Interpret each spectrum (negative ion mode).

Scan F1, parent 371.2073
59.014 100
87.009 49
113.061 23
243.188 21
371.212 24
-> Ion formula C19H31O7-; adduct and structure open. This scan alone may not settle the call. The spectrum may be mixed. It comes off at 7.7 min. CE 30.
Peaks: 59.014 C2H3O2-; 87.009 C3H3O3-; 113.061 C6H9O2-

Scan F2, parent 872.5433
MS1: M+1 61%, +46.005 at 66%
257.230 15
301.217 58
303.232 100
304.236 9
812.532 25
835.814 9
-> Ion formula C49H79NO10P-; adduct and structure open. It comes off at 7.7 min. CE 30.

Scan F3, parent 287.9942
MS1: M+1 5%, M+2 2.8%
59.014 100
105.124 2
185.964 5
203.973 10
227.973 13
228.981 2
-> Precursor loses C2H4O2 to 227.973. Candidate ion formulas, none certain: C8H8N3O5P2- (88% of fragment height). Top candidate: [M-H]- of C8H9N3O5P2. Assuming C8H8N3O5P2-: main product ions: 227.973 C6H4N3O3P2-, 203.973 C4H4N3O3P2-, 59.014 C2H3O2-. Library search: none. It comes off at 7.7 min. CE 30.

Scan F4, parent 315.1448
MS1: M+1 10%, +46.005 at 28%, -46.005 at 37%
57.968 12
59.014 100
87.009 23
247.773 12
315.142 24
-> Ion formula C15H23O7-; adduct and structure open. This scan alone may not settle the call. It comes off at 7.7 min. CE 30.
Peaks: 59.014 C2H3O2-; 87.009 C3H3O3-; 315.142 C15H23O7- precursor

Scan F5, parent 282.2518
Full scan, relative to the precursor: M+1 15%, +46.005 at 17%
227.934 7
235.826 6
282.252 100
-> Tentative composition C18H33O2-. The selected precursor is its M+1 isotope peak. It comes off at 7.7 min. CE 30.

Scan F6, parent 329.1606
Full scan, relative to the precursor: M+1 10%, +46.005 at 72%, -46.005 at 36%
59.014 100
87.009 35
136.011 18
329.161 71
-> Tentative composition C16H25O7-. It comes off at 7.7 min. CE 30.
Peaks: 59.014 C2H3O2-; 87.009 C3H3O3-; 329.161 C16H25O7- precursor

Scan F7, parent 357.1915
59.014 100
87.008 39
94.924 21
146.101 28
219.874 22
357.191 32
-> Tentative composition C18H29O7-. The spectrum may be mixed. It comes off at 7.7 min. CE 30.
Peaks: 59.014 C2H3O2-; 87.008 C3H3O3-; 357.191 C18H29O7- precursor

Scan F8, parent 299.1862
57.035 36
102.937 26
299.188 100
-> Tentative composition C16H27O5-. This scan alone may not settle the call. The spectrum may be mixed. It comes off at 7.7 min. CE 30.
Peaks: 57.035 C3H5O-; 299.188 C16H27O5- precursor

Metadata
Sample origin: Caenorhabditis elegans
Mass spectrometer: Thermo Orbitrap ID-X Tribrid
Preparation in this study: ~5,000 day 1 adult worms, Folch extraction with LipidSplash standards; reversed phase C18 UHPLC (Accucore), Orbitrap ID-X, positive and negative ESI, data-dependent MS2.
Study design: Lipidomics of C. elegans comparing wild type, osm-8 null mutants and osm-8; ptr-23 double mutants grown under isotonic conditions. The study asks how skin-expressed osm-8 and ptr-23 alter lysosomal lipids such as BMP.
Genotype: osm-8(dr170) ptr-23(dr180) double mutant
Medium: NGM plates with OP50, 51 mM NaCl
Method: negative mode lipidomics, C18
Material: whole worms (day 1 adults)
Time: day 1 adult
Study: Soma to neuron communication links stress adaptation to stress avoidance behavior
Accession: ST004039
